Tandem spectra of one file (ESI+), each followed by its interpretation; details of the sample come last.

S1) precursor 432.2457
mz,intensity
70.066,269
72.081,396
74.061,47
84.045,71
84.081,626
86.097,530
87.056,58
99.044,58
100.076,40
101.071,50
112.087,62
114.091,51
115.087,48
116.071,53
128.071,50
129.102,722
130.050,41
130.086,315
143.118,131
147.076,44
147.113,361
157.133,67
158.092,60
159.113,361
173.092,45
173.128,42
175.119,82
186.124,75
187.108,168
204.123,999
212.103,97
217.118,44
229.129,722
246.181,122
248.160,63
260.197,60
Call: Tentative composition C18H34N5O7+. The call may need more than this one scan. (p = 0.53). RT 1.7 min.
Peak assignments: 260.197 C12H26N3O3+ (C6H8N2O4 lost); 248.160 C10H22N3O4+ (C8H12N2O3 lost); 246.181 C11H24N3O3+ (C7H10N2O4 lost); 229.129 C9H17N4O3+; 217.118 C9H17N2O4+; 212.103 C9H14N3O3+; 204.123 C9H18NO4+; 187.108 C8H15N2O3+; 186.124 C8H16N3O2+; 175.119 C6H15N4O2+; 173.128 C8H17N2O2+; 173.092 C7H13N2O3+; 159.113 C7H15N2O2+; 158.092 C6H12N3O2+; 157.133 C8H17N2O+; 147.113 C6H15N2O2+; 147.076 C5H11N2O3+; 143.118 C7H15N2O+; 130.086 C6H12NO2+; 130.050 C5H8NO3+; 129.102 C6H13N2O+; 128.071 C6H10NO2+; 116.071 C5H10NO2+; 115.087 C5H11N2O+; 114.091 C6H12NO+; 112.087 C5H10N3+; 101.071 C4H9N2O+; 99.044 C5H7O2+; 87.056 C3H7N2O+; 86.097 C5H12N+; 84.081 C5H10N+; 84.045 C4H6NO+; 74.061 C3H8NO+; 72.081 C4H10N+; 70.066 C4H8N+

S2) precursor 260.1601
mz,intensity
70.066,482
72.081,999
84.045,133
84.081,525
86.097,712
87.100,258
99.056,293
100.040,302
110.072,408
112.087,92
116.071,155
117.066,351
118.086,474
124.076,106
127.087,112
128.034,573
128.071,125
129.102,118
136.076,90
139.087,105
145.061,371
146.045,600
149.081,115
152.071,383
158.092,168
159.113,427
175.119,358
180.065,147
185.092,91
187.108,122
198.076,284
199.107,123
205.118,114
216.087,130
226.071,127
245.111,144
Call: Tentative composition C11H22N3O4+. This ion alone may not settle the call. (p = 0.52). RT 1.7 min.
Peak assignments: 205.118 C8H17N2O4+ (C3H5N lost); 199.107 C9H15N2O3+ (C2H7NO lost); 187.108 C8H15N2O3+ (C3H7NO lost); 185.092 C8H13N2O3+ (C3H9NO lost); 159.113 C7H15N2O2+ (C4H7NO2 lost); 158.092 C6H12N3O2+ (C5H10O2 lost); 152.071 C8H10NO2+ (C3H12N2O2 lost); 149.081 C6H13O4+ (C5H9N3 lost); 146.045 C5H8NO4+ (C6H14N2 lost); 145.061 C5H9N2O3+ (C6H13NO lost); 139.087 C7H11N2O+ (C4H11NO3 lost); 136.076 C8H10NO+ (C3H12N2O3 lost); 129.102 C6H13N2O+ (C5H9NO3 lost); 128.071 C6H10NO2+ (C5H12N2O2 lost); 128.034 C5H6NO3+ (C6H16N2O lost); 127.087 C6H11N2O+ (C5H11NO3 lost); 124.076 C7H10NO+ (C4H12N2O3 lost); 118.086 C5H12NO2+ (C6H10N2O2 lost); 117.066 C4H9N2O2+ (C7H13NO2 lost); 116.071 C5H10NO2+ (C6H12N2O2 lost); 112.087 C5H10N3+ (C6H12O4 lost); 110.072 C5H8N3+ (C6H14O4 lost); 100.040 C4H6NO2+ (C7H16N2O2 lost); 99.056 C4H7N2O+ (C7H15NO3 lost); 86.097 C5H12N+ (C6H10N2O4 lost); 84.081 C5H10N+ (C6H12N2O4 lost); 84.045 C4H6NO+ (C7H16N2O3 lost); 72.081 C4H10N+ (C7H12N2O4 lost); 70.066 C4H8N+ (C7H14N2O4 lost)

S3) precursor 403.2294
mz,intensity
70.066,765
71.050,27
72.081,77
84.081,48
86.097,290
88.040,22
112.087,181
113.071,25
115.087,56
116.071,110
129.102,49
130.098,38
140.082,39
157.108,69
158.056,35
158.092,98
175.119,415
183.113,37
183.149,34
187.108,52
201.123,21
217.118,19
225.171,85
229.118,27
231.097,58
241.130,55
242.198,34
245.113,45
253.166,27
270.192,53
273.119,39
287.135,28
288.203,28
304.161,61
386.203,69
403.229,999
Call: [M+H]+ of C16H30N6O6; a weak lead is aspartylleucylarginine, CC(C)CC(NC(=O)C(N)CC(=O)O)C(=O)NC(CCCN=C(N)N)C(=O)O or something close to it. Likely class: Polypeptides. (p = 0.52). RT 1.7 min.
Peak assignments: 403.229 precursor; 273.119 C10H17N4O5+ (C6H14N2O lost); 270.192 C12H24N5O2+ (C4H7NO4 lost); 245.113 C10H17N2O5+ (C6H14N4O lost); 242.198 C11H24N5O+ (C5H7NO5 lost); 241.130 C10H17N4O3+ (C6H14N2O3 lost); 231.097 C9H15N2O5+ (C7H16N4O lost); 225.171 C11H21N4O+ (C5H10N2O5 lost); 187.108 C8H15N2O3+; 183.149 C10H19N2O+; 183.113 C9H15N2O2+; 175.119 C6H15N4O2+; 158.092 C6H12N3O2+; 158.056 C5H8N3O3+; 157.108 C6H13N4O+; 140.082 C6H10N3O+; 130.098 C5H12N3O+; 129.102 C6H13N2O+; 116.071 C5H10NO2+; 115.087 C5H11N2O+; 112.087 C5H10N3+; 86.097 C5H12N+; 84.081 C5H10N+; 72.081 C4H10N+; 70.066 C4H8N+
Ranked candidates for C16H30N6O6 [M+H]+: aspartylleucylarginine, CC(C)CC(NC(=O)C(N)CC(=O)O)C(=O)NC(CCCN=C(N)N)C(=O)O 0.29; Asp-Ile-Arg, CCC(C)C(NC(=O)C(N)CC(=O)O)C(=O)NC(CCCN=C(N)N)C(=O)O 0.10; none of these 0.61

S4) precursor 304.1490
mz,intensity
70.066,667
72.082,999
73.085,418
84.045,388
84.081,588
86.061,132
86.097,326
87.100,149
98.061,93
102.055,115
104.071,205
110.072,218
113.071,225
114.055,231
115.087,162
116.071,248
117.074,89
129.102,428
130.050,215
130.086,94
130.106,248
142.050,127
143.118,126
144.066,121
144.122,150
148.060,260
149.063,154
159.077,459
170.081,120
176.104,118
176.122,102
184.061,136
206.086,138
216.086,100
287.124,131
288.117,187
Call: Tentative composition C12H22N3O6+. A better scan would help confirm this. (p = 0.62). RT 1.8 min.
Peak assignments: 287.124 C12H19N2O6+ (NH3 lost); 216.086 C9H14NO5+ (C3H8N2O lost); 184.061 C8H10NO4+ (C4H12N2O2 lost); 176.104 C6H14N3O3+ (C6H8O3 lost); 170.081 C8H12NO3+ (C4H10N2O3 lost); 159.077 C6H11N2O3+ (C6H11NO3 lost); 148.060 C5H10NO4+ (C7H12N2O2 lost); 144.066 C6H10NO3+ (C6H12N2O3 lost); 143.118 C7H15N2O+ (C5H7NO5 lost); 142.050 C6H8NO3+ (C6H14N2O3 lost); 130.086 C6H12NO2+ (C6H10N2O4 lost); 130.050 C5H8NO3+ (C7H14N2O3 lost); 129.102 C6H13N2O+ (C6H9NO5 lost); 116.071 C5H10NO2+ (C7H12N2O4 lost); 115.087 C5H11N2O+ (C7H11NO5 lost); 114.055 C5H8NO2+ (C7H14N2O4 lost); 113.071 C5H9N2O+ (C7H13NO5 lost); 110.072 C5H8N3+ (C7H14O6 lost); 104.071 C4H10NO2+; 102.055 C4H8NO2+; 98.061 C5H8NO+; 86.097 C5H12N+; 86.061 C4H8NO+; 84.081 C5H10N+; 84.045 C4H6NO+; 72.082 C4H10N+; 70.066 C4H8N+
Ranked candidates for C12H21N3O6 [M+H]+: Val-Asp-Ala, CC(NC(=O)C(CC(=O)O)NC(=O)C(N)C(C)C)C(=O)O 0.19; none of these 0.81

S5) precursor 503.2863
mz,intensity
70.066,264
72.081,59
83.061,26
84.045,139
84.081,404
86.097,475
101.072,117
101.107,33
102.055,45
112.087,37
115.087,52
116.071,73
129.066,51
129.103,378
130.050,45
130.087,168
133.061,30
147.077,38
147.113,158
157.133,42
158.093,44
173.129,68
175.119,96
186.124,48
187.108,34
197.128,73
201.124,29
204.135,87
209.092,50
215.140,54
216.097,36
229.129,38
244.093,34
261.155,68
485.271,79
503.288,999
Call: Small ions: 173.129 C8H17N2O2+, 158.093 C6H12N3O2+, 147.113 C6H15N2O2+, 147.077 C5H11N2O3+, 130.087 C6H12NO2+, 129.103 C6H13N2O+, 129.066 C5H9N2O2+, 116.071 C5H10NO2+, 115.087 C5H11N2O+, 112.087 C5H10N3+, 102.055 C4H8NO2+, 101.107 C5H13N2+, 101.072 C4H9N2O+, 86.097 C5H12N+, 84.081 C5H10N+, 83.061 C4H7N2+. Possible markers: 86.097 (leucine or isoleucine immonium), 84.081 (lysine or pipecolate immonium). Candidate ion formulas, none certain: C26H39N4O6+, score 0.38. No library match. RT 1.8 min.

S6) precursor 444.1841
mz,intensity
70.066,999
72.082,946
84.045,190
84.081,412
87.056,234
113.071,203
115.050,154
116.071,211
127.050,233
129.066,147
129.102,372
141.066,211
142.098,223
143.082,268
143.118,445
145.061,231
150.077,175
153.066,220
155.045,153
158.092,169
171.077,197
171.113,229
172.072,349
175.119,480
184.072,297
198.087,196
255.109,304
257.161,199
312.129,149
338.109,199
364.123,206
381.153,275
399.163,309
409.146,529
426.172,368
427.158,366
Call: Neutral losses: NH3 to 427.158, CH3NO to 399.163. Small ions: 172.072 C6H10N3O3+, 171.113 C8H15N2O2+, 171.077 C7H11N2O3+, 158.092 C6H12N3O2+, 155.045 C6H7N2O3+, 153.066 C7H9N2O2+, 150.077 C6H8N5+, 145.061 C5H9N2O3+, 143.118 C7H15N2O+, 143.082 C6H11N2O2+, 142.098 C6H12N3O+, 141.066 C6H9N2O2+, 129.102 C6H13N2O+, 129.066 C5H9N2O2+, 127.050 C5H7N2O2+, 116.071 C5H10NO2+, 115.050 C4H7N2O2+, 113.071 C5H9N2O+, 87.056 C3H7N2O+, 84.081 C5H10N+. Possible markers: 84.081 (lysine or pipecolate immonium). Formula: undetermined. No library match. RT 1.8 min.

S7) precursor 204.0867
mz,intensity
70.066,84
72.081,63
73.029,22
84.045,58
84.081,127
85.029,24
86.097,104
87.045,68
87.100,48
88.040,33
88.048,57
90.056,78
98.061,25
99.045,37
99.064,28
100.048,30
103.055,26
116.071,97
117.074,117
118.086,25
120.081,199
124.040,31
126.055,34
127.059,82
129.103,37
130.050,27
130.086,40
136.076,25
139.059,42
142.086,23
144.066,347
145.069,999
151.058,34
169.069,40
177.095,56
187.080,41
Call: C8H14NO5+; most likely C8H13NO5 as [M+H]+. No structure assigned. Much of the strong signal is not assigned to this ion. RT 1.8 min.

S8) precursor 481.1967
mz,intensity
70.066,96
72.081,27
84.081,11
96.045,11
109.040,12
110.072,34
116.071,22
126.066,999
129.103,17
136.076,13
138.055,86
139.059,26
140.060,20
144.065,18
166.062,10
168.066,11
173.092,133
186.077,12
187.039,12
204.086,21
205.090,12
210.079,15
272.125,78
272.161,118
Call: Small ions: 173.092 C7H13N2O3+, 138.055 C7H8NO2+, 126.066 C5H8N3O+. Formula: undetermined. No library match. RT 1.9 min.

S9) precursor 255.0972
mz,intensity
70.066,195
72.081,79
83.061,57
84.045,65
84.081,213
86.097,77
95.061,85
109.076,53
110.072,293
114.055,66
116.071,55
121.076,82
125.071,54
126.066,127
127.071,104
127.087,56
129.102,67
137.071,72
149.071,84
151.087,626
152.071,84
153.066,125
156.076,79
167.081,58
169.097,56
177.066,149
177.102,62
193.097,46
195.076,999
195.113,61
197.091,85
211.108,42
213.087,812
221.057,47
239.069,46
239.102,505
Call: Tentative composition C11H15N2O5+. (p = 0.86). RT 1.9 min.
Peak assignments: 221.057 C10H9N2O4+ (CH6O lost); 213.087 C9H13N2O4+ (C2H2O lost); 211.108 C10H15N2O3+ (CO2 lost); 195.076 C9H11N2O3+ (C2H4O2 lost); 193.097 C10H13N2O2+ (CH2O3 lost); 177.102 C10H13N2O+ (CH2O4 lost); 177.066 C9H9N2O2+ (C2H6O3 lost); 169.097 C8H13N2O2+ (C3H2O3 lost); 167.081 C8H11N2O2+ (C3H4O3 lost); 153.066 C7H9N2O2+ (C4H6O3 lost); 152.071 C8H10NO2+ (C3H5NO3 lost); 151.087 C8H11N2O+ (C3H4O4 lost); 149.071 C8H9N2O+ (C3H6O4 lost); 137.071 C7H9N2O+ (C4H6O4 lost); 127.087 C6H11N2O+ (C5H4O4 lost); 125.071 C6H9N2O+ (C5H6O4 lost); 121.076 C7H9N2+ (C4H6O5 lost); 116.071 C5H10NO2+ (C6H5NO3 lost); 114.055 C5H8NO2+ (C6H7NO3 lost); 109.076 C6H9N2+ (C5H6O5 lost); 95.061 C5H7N2+ (C6H8O5 lost); 86.097 C5H12N+ (C6H3NO5 lost); 84.081 C5H10N+ (C6H5NO5 lost); 84.045 C4H6NO+ (C7H9NO4 lost); 83.061 C4H7N2+ (C7H8O5 lost); 72.081 C4H10N+ (C7H5NO5 lost); 70.066 C4H8N+ (C7H7NO5 lost)

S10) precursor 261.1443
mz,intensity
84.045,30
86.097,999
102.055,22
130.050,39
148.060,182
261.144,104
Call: Likely Leu-Glu, CC(C)CC(N)C(=O)NC(CCC(=O)O)C(=O)O or a close isomer (C11H20N2O5, [M+H]+). Likely class: Carboxylic acids and derivatives. (p = 0.88). RT 1.9 min.
Peak assignments: 261.144 precursor; 148.060 C5H10NO4+ (C6H11NO lost); 86.097 C5H12N+ (C6H9NO5 lost)
Ranked candidates for C11H20N2O5 [M+H]+: Leu-Glu, CC(C)CC(N)C(=O)NC(CCC(=O)O)C(=O)O 0.88; none of these 0.12

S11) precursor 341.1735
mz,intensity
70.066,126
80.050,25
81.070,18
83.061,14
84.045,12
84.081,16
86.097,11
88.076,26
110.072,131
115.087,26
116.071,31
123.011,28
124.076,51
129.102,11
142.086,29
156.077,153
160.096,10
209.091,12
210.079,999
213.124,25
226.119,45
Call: Small ions: 156.077 C6H10N3O2+, 124.076 C7H10NO+, 110.072 C5H8N3+. Formula: undetermined. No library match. RT 1.9 min.

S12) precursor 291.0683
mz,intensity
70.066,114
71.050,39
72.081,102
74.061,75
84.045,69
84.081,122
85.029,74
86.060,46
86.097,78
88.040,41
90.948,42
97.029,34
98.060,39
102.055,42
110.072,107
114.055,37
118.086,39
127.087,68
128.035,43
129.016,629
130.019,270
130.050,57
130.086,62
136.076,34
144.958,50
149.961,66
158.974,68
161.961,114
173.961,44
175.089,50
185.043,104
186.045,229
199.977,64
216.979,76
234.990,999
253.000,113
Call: Neutral losses: C6H10O5 to 129.016. Small ions: 127.087 C6H11N2O+, 86.097 C5H12N+, 85.029 C4H5O2+, 84.081 C5H10N+, 74.061 C3H8NO+. Formula: undetermined. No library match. RT 1.9 min.

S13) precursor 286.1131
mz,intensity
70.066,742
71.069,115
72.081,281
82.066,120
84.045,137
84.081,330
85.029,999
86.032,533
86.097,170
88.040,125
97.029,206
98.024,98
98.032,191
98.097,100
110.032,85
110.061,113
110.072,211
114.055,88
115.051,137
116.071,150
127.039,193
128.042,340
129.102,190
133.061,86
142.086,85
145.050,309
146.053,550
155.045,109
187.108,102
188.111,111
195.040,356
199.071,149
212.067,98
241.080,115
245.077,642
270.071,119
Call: Tentative composition C9H20NO9+. This ion alone may not settle the call. (p = 0.89). RT 1.9 min.
Peak assignments: 145.050 C6H9O4+ (C3H11NO5 lost); 127.039 C6H7O3+ (C3H13NO6 lost); 97.029 C5H5O2+ (C4H15NO7 lost); 85.029 C4H5O2+

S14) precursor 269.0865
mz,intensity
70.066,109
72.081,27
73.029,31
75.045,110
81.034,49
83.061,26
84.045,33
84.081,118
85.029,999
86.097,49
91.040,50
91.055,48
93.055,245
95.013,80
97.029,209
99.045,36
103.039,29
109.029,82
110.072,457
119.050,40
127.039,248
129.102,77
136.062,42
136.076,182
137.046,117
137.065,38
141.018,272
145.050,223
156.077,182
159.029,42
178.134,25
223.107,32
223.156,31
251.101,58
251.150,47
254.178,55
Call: Neutral losses: C6H8O6 to 93.055. Small ions: 156.077 C6H10N3O2+, 145.050 C6H9O4+, 137.046 C5H5N4O+, 110.072 C5H8N3+, 109.029 C6H5O2+, 97.029 C5H5O2+, 95.013 C5H3O2+, 93.055 C3H9O3+, 85.029 C4H5O2+. Possible markers: 110.072 (histidine immonium). Formula: undetermined. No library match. RT 2.0 min.

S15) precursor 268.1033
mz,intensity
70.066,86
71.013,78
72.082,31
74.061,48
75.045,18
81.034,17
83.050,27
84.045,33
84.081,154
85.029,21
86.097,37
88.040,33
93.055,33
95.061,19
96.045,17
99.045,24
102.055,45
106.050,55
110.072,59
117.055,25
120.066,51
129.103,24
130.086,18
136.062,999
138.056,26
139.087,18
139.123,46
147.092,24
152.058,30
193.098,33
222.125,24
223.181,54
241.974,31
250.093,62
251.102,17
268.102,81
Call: Tentative composition C10H14N5O4+. (p = 0.86). RT 2.0 min.
Peak assignments: 268.102 precursor; 136.062 C5H6N5+ (C5H8O4 lost); 120.066 C4H10NO3+ (C6H4N4O lost); 110.072 C5H8N3+ (C5H6N2O4 lost); 106.050 C3H8NO3+ (C7H6N4O lost); 102.055 C4H8NO2+ (C6H6N4O2 lost); 84.081 C5H10N+ (C5H4N4O4 lost); 74.061 C3H8NO+ (C7H6N4O3 lost); 71.013 C3H3O2+ (C7H11N5O2 lost); 70.066 C4H8N+ (C6H6N4O4 lost)

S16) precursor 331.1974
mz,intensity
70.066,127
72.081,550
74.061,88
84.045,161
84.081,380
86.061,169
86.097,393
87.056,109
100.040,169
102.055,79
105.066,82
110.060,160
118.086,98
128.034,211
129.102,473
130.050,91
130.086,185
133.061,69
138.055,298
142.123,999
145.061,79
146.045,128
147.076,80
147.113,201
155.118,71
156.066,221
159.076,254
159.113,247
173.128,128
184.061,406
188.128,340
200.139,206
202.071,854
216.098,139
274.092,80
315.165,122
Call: Tentative composition C14H27N4O5+. (p = 0.63). RT 2.0 min.
Peak assignments: 216.098 C8H14N3O4+ (C6H13NO lost); 202.071 C8H12NO5+ (C6H15N3 lost); 188.128 C9H18NO3+ (C5H9N3O2 lost); 184.061 C8H10NO4+ (C6H17N3O lost); 173.128 C8H17N2O2+ (C6H10N2O3 lost); 159.113 C7H15N2O2+ (C7H12N2O3 lost); 159.076 C6H11N2O3+ (C8H16N2O2 lost); 156.066 C7H10NO3+ (C7H17N3O2 lost); 155.118 C8H15N2O+ (C6H12N2O4 lost); 147.113 C6H15N2O2+ (C8H12N2O3 lost); 147.076 C5H11N2O3+ (C9H16N2O2 lost); 146.045 C5H8NO4+ (C9H19N3O lost); 145.061 C5H9N2O3+ (C9H18N2O2 lost); 142.123 C8H16NO+ (C6H11N3O4 lost); 138.055 C7H8NO2+ (C7H19N3O3 lost); 133.061 C4H9N2O3+ (C10H18N2O2 lost); 130.086 C6H12NO2+; 130.050 C5H8NO3+; 129.102 C6H13N2O+; 128.034 C5H6NO3+; 118.086 C5H12NO2+; 110.060 C6H8NO+; 105.066 C3H9N2O2+; 102.055 C4H8NO2+; 100.040 C4H6NO2+; 87.056 C3H7N2O+; 86.097 C5H12N+; 86.061 C4H8NO+; 84.081 C5H10N+; 84.045 C4H6NO+; 74.061 C3H8NO+; 72.081 C4H10N+; 70.066 C4H8N+

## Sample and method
Source: Streptomyces clavuligerus
Study design: Streptomyces clavuligerus wild type and strains overexpressing frr, rpsL or rpsL variants (K88E, L90K, R94G) were grown on solid media and extracted with methanol or ethyl acetate. Untargeted LC-MS/MS and molecular networking were used to find specialized metabolites, including ones from silent gene clusters.
Run details: strain: ATCC 27064
Dataset: Streptomyces clavuligerus Lab
